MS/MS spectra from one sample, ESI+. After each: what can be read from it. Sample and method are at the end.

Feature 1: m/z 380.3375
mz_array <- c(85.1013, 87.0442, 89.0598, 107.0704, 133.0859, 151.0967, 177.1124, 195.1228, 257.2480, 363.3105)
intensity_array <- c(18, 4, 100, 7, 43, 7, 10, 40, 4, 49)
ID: Mass differences fit NH3 to 363.3105. Assigned ions: 363.3105 C20H43O5+, 195.1228 C8H19O5+, 85.1013 C6H13+. [M+NH4]+ of C20H42O5; probably 3,6,9,12-Tetraoxatetracosan-1-ol, CCCCCCCCCCCCOCCOCCOCCOCCO or a near isomer. Class: Organooxygen compounds. Eluted at 676 s.
Candidates for C20H42O5 [M+NH4]+, with the chance of each: 3,6,9,12-Tetraoxatetracosan-1-ol, CCCCCCCCCCCCOCCOCCOCCOCCO 83%; 2-[2-[2-[2-(3-methylundecoxy)ethoxy]ethoxy]ethoxy]ethanol, CCCCCCCCC(C)CCOCCOCCOCCOCCO 6%; not listed 11%

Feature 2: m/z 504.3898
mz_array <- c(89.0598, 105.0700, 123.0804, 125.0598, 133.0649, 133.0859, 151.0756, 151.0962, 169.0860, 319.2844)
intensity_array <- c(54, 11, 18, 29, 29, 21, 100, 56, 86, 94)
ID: Tentative composition C27H54NO7+. This spectrum alone may not be enough to confirm it. Eluted at 677 s.

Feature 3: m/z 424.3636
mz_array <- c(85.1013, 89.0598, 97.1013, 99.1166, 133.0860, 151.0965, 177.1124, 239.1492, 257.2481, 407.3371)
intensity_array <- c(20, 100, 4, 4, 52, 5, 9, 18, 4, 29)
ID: Mass differences fit NH3 to 407.3371. Main product ions: 407.3371 C22H47O6+, 239.1492 C10H23O6+, 85.1013 C6H13+. [M+NH4]+ of C22H46O6; probably Laureth-5, CCCCCCCCCCCCOCCOCCOCCOCCOCCO or a near isomer. Class: Organooxygen compounds. Eluted at 680 s.
Candidates for C22H46O6 [M+NH4]+, with the chance of each: Laureth-5, CCCCCCCCCCCCOCCOCCOCCOCCOCCO 82%; not listed 18%

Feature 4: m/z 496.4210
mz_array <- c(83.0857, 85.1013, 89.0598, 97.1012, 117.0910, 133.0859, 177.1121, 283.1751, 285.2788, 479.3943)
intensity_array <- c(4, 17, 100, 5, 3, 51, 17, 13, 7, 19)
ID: Mass differences fit NH3 to 479.3943. Main product ions: 479.3943 C26H55O7+, 283.1751 C12H27O7+, 85.1013 C6H13+. [M+NH4]+ of C26H54O7; a weak lead is 3,6,9,12,15,18-Hexaoxadotriacontan-1-ol, CCCCCCCCCCCCCCOCCOCCOCCOCCOCCOCCO or something close to it. Class: Organooxygen compounds. Eluted at 681 s.
Candidates for C26H54O7 [M+NH4]+, with the chance of each: 3,6,9,12,15,18-Hexaoxadotriacontan-1-ol, CCCCCCCCCCCCCCOCCOCCOCCOCCOCCOCCO 59%; not listed 41%

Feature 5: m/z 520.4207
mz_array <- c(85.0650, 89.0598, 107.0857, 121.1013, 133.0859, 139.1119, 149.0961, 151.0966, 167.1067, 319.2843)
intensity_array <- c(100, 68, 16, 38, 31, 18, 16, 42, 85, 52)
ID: Formula candidates: C28H58NO7+ (100% of fragment height). Top candidate: [M+NH4]+ of C28H54O7. Under C28H58NO7+: peaks explained: 319.2843 C18H39O4+, 167.1067 C10H15O2+, 151.0966 C6H15O4+, 85.0650 C5H9O+. Eluted at 682 s.

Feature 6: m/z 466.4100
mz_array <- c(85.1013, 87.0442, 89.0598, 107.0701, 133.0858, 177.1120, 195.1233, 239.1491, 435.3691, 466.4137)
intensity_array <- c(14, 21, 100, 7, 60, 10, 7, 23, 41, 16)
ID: Peaks explained: 435.3691 C24H51O6+, 239.1491 C10H23O6+. [M+NH4]+ of C25H52O6; a weak lead is CCCCCCCCCCCCCCCOCCOCCOCCOCCOCCO or something close to it. Class: Organooxygen compounds. Eluted at 683 s.
Candidates for C25H52O6 [M+NH4]+, with the chance of each: CCCCCCCCCCCCCCCOCCOCCOCCOCCOCCO 51%; not listed 49%

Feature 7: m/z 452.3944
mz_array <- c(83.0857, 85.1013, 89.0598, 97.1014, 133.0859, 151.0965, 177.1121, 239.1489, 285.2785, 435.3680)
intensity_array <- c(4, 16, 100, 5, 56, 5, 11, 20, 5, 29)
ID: Mass differences fit NH3 to 435.3680. Peaks explained: 435.3680 C24H51O6+, 239.1489 C10H23O6+, 85.1013 C6H13+. [M+NH4]+ of C24H50O6; a weak lead is CCCCCCCCCCCCCCOCCOCCOCCOCCOCCO or something close to it. Class: Organooxygen compounds. Eluted at 683 s.
Candidates for C24H50O6 [M+NH4]+, with the chance of each: CCCCCCCCCCCCCCOCCOCCOCCOCCOCCO 54%; not listed 46%

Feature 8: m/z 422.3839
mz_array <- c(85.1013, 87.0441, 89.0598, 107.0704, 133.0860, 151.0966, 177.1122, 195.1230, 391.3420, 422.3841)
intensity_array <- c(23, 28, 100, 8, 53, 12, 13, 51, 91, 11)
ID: Mass differences fit CH5N to 391.3420. [M+NH4]+ of C23H48O5; a weak lead is 2-[2-[2-(2-pentadecoxyethoxy)ethoxy]ethoxy]ethanol, CCCCCCCCCCCCCCCOCCOCCOCCOCCO or something close to it. A better scan would help confirm this. Eluted at 684 s.
Candidates for C23H48O5 [M+NH4]+, with the chance of each: 2-[2-[2-(2-pentadecoxyethoxy)ethoxy]ethoxy]ethanol, CCCCCCCCCCCCCCCOCCOCCOCCOCCO 31%; 1-[2-[2-[2-(2-ethoxyethoxy)ethoxy]ethoxy]ethoxy]tridecane, CCCCCCCCCCCCCOCCOCCOCCOCCOCC 3%; CC(C)CCCC(C)CCCC(C)CCOCCOCCOCCOCCO 3%; not listed 63%

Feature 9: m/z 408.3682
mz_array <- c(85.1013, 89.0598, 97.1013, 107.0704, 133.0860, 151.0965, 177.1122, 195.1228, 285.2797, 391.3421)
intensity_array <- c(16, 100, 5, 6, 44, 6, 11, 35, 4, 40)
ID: Mass differences fit NH3 to 391.3421. [M+NH4]+ of C22H46O5; a weak lead is 2-[2-[2-(2-tetradecoxyethoxy)ethoxy]ethoxy]ethanol, CCCCCCCCCCCCCCOCCOCCOCCOCCO or something close to it. Eluted at 685 s.
Candidates for C22H46O5 [M+NH4]+, with the chance of each: 2-[2-[2-(2-tetradecoxyethoxy)ethoxy]ethoxy]ethanol, CCCCCCCCCCCCCCOCCOCCOCCOCCO 69%; not listed 31%

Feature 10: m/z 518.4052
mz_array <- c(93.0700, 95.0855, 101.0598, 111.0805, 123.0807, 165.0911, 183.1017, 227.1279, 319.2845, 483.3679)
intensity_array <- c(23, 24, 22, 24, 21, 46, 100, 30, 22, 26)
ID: Mass differences fit H2O + NH3 to 483.3679. Tentative composition C28H56NO7+. A better scan would help confirm this. Eluted at 686 s.

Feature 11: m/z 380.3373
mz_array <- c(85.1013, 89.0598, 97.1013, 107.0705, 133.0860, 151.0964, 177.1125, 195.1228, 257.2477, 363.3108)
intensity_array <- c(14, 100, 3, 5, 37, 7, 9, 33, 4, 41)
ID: Mass differences fit NH3 to 363.3108. Assigned ions: 363.3108 C20H43O5+, 195.1228 C8H19O5+, 151.0964 C6H15O4+, 107.0705 C4H11O3+, 85.1013 C6H13+. [M+NH4]+ of C20H42O5; probably 3,6,9,12-Tetraoxatetracosan-1-ol, CCCCCCCCCCCCOCCOCCOCCOCCO or a near isomer. Class: Organooxygen compounds. Eluted at 687 s.
Candidates for C20H42O5 [M+NH4]+, with the chance of each: 3,6,9,12-Tetraoxatetracosan-1-ol, CCCCCCCCCCCCOCCOCCOCCOCCO 83%; 2-[2-[2-[2-(3-methylundecoxy)ethoxy]ethoxy]ethoxy]ethanol, CCCCCCCCC(C)CCOCCOCCOCCOCCO 6%; not listed 11%

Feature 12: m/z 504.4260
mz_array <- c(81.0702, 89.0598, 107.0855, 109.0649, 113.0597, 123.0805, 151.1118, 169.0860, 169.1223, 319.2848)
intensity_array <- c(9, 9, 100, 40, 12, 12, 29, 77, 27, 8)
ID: Fragments: 169.0860 C9H13O3+, 151.1118 C10H15O+, 109.0649 C7H9O+, 107.0855 C8H11+. C28H58NO6+; most likely C28H54O6 as [M+NH4]+. No structure assigned. Eluted at 689 s.

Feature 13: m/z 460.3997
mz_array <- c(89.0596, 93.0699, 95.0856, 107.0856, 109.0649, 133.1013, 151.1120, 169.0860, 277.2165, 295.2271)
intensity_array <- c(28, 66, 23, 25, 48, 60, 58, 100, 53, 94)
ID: Low-mass fragments fit 151.1120 C10H15O+, 133.1013 C10H13+, 109.0649 C7H9O+, 93.0699 C7H9+, 89.0596 C4H9O2+. Often a marker: 89.0596 (polyethylene glycol unit); isomers are possible. Eluted at 689 s.

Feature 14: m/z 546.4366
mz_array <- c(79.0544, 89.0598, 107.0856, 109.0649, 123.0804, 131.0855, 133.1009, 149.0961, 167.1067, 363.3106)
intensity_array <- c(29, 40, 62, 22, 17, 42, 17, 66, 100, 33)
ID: Fragment formulas: 167.1067 C10H15O2+, 149.0961 C10H13O+, 107.0856 C8H11+. C30H60NO7+; most likely C30H56O7 as [M+NH4]+. No structure assigned. Eluted at 692 s.

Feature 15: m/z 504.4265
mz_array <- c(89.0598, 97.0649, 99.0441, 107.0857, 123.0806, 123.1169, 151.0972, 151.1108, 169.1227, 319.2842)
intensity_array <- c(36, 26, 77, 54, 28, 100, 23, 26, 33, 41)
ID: Fragment formulas: 123.1169 C9H15+, 107.0857 C8H11+, 99.0441 C5H7O2+. C28H58NO6+; most likely C28H54O6 as [M+NH4]+. No structure assigned. Eluted at 696 s.

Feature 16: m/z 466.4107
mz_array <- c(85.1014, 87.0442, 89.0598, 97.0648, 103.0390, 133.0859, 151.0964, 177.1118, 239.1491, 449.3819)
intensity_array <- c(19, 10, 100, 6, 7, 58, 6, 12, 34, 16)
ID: Assigned ions: 239.1491 C10H23O6+, 103.0390 C4H7O3+, 87.0442 C4H7O2+, 85.1014 C6H13+. [M+NH4]+ of C25H52O6; a weak lead is CCCCCCCCCCCCCCCOCCOCCOCCOCCOCCO or something close to it. Class: Organooxygen compounds. Eluted at 696 s.
Candidates for C25H52O6 [M+NH4]+, with the chance of each: CCCCCCCCCCCCCCCOCCOCCOCCOCCOCCO 53%; not listed 47%

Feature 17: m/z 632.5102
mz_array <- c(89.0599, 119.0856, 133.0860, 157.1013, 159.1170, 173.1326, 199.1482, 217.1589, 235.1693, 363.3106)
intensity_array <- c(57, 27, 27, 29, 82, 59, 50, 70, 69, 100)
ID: Assigned ions: 363.3106 C20H43O5+, 217.1589 C15H21O+, 159.1170 C12H15+. C35H70NO8+; most likely C35H66O8 as [M+NH4]+. No structure assigned. Eluted at 697 s.

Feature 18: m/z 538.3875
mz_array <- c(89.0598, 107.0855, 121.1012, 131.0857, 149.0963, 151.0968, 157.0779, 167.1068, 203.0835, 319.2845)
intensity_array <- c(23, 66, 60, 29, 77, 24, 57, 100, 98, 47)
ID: Formula candidates: C27H57NO7P+ (94% of fragment height). Top candidate: [M+H]+ of C27H56NO7P. Under C27H57NO7P+: peaks explained: 203.0835 C9H16O3P+, 167.1068 C10H15O2+. Eluted at 699 s.

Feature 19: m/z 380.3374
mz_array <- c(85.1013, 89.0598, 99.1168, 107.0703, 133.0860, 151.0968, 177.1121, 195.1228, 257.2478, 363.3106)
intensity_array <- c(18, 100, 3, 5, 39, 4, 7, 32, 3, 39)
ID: Mass differences fit NH3 to 363.3106. Peaks explained: 363.3106 C20H43O5+, 195.1228 C8H19O5+, 107.0703 C4H11O3+, 85.1013 C6H13+. [M+NH4]+ of C20H42O5; probably 3,6,9,12-Tetraoxatetracosan-1-ol, CCCCCCCCCCCCOCCOCCOCCOCCO or a near isomer. Class: Organooxygen compounds. Eluted at 699 s.
Candidates for C20H42O5 [M+NH4]+, with the chance of each: 3,6,9,12-Tetraoxatetracosan-1-ol, CCCCCCCCCCCCOCCOCCOCCOCCO 83%; 2-[2-[2-[2-(3-methylundecoxy)ethoxy]ethoxy]ethoxy]ethanol, CCCCCCCCC(C)CCOCCOCCOCCOCCO 6%; not listed 11%

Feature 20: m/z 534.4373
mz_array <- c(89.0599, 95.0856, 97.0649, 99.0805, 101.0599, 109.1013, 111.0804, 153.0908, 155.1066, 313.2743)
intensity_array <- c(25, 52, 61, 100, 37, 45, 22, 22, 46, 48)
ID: Formula candidates: C29H60NO7+ (100% of fragment height). Top candidate: [M+NH4]+ of C29H56O7. Under C29H60NO7+: peaks explained: 99.0805 C6H11O+, 97.0649 C6H9O+. Eluted at 701 s.

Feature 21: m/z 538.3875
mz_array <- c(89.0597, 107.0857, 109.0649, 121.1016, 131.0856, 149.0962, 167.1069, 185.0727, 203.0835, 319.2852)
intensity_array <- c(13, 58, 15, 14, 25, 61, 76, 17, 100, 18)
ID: Formula candidates: C27H57NO7P+ (97% of fragment height). Top candidate: [M+H]+ of C27H56NO7P. Under C27H57NO7P+: assigned ions: 319.2852 C18H39O4+, 203.0835 C9H16O3P+, 167.1069 C10H15O2+, 149.0962 C10H13O+, 131.0856 C10H11+, 107.0857 C8H11+. Eluted at 701 s.

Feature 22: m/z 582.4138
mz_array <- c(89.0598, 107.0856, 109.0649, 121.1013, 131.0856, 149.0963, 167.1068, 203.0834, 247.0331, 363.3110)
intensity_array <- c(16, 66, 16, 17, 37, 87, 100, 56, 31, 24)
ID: Formula candidates: C29H61NO8P+ (100% of fragment height). Top candidate: [M+H]+ of C29H60NO8P. Under C29H61NO8P+: peaks explained: 167.1068 C10H15O2+, 149.0963 C10H13O+. Eluted at 702 s.

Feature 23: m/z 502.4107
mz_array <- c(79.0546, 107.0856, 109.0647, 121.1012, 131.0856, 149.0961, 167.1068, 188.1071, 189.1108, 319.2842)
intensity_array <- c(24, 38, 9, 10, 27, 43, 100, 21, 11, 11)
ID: The ion is C28H56NO6+. A better scan would help confirm this. Eluted at 703 s.

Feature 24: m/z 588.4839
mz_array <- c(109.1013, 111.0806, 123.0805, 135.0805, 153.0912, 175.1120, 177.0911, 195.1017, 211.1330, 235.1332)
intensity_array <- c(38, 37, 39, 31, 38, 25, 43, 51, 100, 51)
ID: Formula candidates: C33H66NO7+ (97% of fragment height). Under C33H66NO7+: assigned ions: 235.1332 C14H19O3+, 211.1330 C12H19O3+, 195.1017 C11H15O3+, 177.0911 C11H13O2+, 123.0805 C8H11O+, 109.1013 C8H13+. Eluted at 705 s.

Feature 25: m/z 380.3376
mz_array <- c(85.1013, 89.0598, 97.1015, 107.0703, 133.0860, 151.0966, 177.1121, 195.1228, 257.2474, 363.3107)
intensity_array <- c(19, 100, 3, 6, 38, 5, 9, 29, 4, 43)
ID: Mass differences fit NH3 to 363.3107. Fragments: 363.3107 C20H43O5+, 195.1228 C8H19O5+. [M+NH4]+ of C20H42O5; probably 3,6,9,12-Tetraoxatetracosan-1-ol, CCCCCCCCCCCCOCCOCCOCCOCCO or a near isomer. Class: Organooxygen compounds. Eluted at 706 s.
Candidates for C20H42O5 [M+NH4]+, with the chance of each: 3,6,9,12-Tetraoxatetracosan-1-ol, CCCCCCCCCCCCOCCOCCOCCOCCO 83%; 2-[2-[2-[2-(3-methylundecoxy)ethoxy]ethoxy]ethoxy]ethanol, CCCCCCCCC(C)CCOCCOCCOCCOCCO 6%; not listed 11%

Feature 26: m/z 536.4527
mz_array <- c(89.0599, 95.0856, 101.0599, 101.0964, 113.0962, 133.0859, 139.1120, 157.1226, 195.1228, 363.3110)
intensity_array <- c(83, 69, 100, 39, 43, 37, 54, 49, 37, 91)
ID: Formula candidates: C29H62NO7+ (100% of fragment height). Under C29H62NO7+: assigned ions: 363.3110 C20H43O5+, 101.0599 C5H9O2+, 95.0856 C7H11+. Eluted at 712 s.

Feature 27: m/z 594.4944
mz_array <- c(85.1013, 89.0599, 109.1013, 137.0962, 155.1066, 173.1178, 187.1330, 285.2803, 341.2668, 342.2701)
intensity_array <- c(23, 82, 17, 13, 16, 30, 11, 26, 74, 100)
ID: Tentative composition C32H68NO8+. This ion alone may not settle the call. Eluted at 714 s.

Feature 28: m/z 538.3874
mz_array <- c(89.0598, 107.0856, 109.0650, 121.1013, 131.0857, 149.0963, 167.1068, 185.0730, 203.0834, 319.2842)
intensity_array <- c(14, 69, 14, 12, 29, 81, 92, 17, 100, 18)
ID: Formula candidates: C27H57NO7P+ (100% of fragment height). Top candidate: [M+H]+ of C27H56NO7P. Under C27H57NO7P+: peaks explained: 319.2842 C18H39O4+, 203.0834 C9H16O3P+, 167.1068 C10H15O2+, 149.0963 C10H13O+, 131.0857 C10H11+, 107.0856 C8H11+. Eluted at 715 s.

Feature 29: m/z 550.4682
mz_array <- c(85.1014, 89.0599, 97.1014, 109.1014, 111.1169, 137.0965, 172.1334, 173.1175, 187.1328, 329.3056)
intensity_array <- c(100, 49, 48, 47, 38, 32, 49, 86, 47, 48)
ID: Tentative composition C30H64NO7+. This ion alone may not settle the call. Eluted at 717 s.

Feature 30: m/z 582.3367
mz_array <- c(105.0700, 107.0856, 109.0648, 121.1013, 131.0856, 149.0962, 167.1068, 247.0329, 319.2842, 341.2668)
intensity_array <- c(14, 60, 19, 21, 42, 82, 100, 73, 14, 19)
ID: Low-mass fragments fit 149.0962 C10H13O+, 131.0856 C10H11+, 121.1013 C9H13+, 109.0648 C7H9O+, 107.0856 C8H11+. Formula candidates: C33H48N3O4S+ (97% of fragment height). Eluted at 723 s.

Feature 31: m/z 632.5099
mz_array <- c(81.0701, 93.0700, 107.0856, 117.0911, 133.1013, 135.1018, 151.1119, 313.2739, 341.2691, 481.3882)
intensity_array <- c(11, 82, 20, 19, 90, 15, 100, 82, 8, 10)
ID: Fragments: 151.1119 C10H15O+, 133.1013 C10H13+, 93.0700 C7H9+. C35H70NO8+; most likely C35H66O8 as [M+NH4]+. No structure assigned. Eluted at 726 s.

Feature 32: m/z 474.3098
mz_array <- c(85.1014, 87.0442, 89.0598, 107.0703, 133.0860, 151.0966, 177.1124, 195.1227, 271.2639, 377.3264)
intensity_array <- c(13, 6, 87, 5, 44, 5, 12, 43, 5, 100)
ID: Peaks explained: 377.3264 C21H45O5+, 195.1227 C8H19O5+, 177.1124 C8H17O4+, 133.0860 C6H13O3+, 89.0598 C4H9O2+, 85.1014 C6H13+. [M+NH4]+ of C21H44O8S; a weak lead is CCCCCCCCCCCCCOCCOCCOCCOCCOS(=O)(=O)O or something close to it. Class: Organic sulfuric acids and derivatives. Eluted at 728 s.
Candidates for C21H44O8S [M+NH4]+, with the chance of each: CCCCCCCCCCCCCOCCOCCOCCOCCOS(=O)(=O)O 63%; not listed 37%

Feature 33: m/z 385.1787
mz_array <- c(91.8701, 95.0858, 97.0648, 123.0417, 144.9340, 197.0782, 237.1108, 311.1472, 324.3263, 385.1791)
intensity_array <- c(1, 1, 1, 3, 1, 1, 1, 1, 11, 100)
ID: Low-mass fragments fit 97.0648 C6H9O+, 95.0858 C7H11+. Eluted at 732 s.

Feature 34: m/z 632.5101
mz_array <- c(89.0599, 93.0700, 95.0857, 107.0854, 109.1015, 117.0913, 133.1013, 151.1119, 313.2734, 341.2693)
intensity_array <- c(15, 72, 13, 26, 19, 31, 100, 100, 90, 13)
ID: Assigned ions: 313.2734 C19H37O3+, 151.1119 C10H15O+, 133.1013 C10H13+, 117.0913 C6H13O2+, 107.0854 C8H11+, 93.0700 C7H9+. C35H70NO8+; most likely C35H66O8 as [M+NH4]+. No structure assigned. Eluted at 732 s.

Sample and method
Instrument: Q Exactive
Run type: blank
Title: DOM - Patagonia Fjord
